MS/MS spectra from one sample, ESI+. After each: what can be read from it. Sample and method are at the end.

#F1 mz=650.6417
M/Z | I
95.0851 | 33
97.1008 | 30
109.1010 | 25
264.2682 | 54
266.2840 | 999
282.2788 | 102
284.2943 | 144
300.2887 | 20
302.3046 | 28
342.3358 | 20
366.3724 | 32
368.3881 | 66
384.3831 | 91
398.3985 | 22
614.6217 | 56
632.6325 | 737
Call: Peaks explained: 632.6325 C42H82NO2+, 384.3831 C24H50NO2+, 368.3881 C24H50NO+, 284.2943 C18H38NO+, 282.2788 C18H36NO+, 266.2840 C18H36N+. A weak lead: Cer 42:1;O2, C42H83NO3, [M+H]+. (p = 0.64). tR 65.0 min.

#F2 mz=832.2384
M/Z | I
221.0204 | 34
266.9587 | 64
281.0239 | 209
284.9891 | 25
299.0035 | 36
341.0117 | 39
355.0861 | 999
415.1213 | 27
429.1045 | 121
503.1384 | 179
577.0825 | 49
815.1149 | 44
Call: Reads as siloxane background ion. A better scan would help confirm this. (p = 0.93). tR 65.2 min.

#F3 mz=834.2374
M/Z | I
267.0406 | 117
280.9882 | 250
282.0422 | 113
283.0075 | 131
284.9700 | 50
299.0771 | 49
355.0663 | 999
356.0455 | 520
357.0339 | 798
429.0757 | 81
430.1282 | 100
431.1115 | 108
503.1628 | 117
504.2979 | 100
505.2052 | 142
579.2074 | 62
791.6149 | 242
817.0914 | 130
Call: Reads as siloxane background ion. A better scan would help confirm this. (p = 0.93). tR 65.2 min.

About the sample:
Organism: Homo sapiens
Mass spectrometer: LTQ Orbitrap Velos
Preparation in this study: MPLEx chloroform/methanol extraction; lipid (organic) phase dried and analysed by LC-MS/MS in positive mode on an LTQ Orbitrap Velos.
Treatment: MERS-CoV delta4b mutant infection
Method: lipidomics, positive mode
Time: 24 hours
Material: Calu-3 2B4 cells
Study: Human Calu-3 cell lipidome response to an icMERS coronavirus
